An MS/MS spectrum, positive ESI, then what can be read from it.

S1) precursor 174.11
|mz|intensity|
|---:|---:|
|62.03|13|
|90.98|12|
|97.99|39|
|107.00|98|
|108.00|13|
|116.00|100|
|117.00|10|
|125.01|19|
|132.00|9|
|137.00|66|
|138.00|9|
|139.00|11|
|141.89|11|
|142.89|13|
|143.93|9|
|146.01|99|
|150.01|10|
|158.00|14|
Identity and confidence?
Tentative composition C8H16NO3+. Observed at 74 s.

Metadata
Sample origin: Cyanobacteria
MS platform: maXis
Preparation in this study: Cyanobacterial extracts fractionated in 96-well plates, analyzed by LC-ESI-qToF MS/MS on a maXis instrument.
Method: LC-ESI-qToF MS/MS, maXis
Dataset: Cyanobacteria
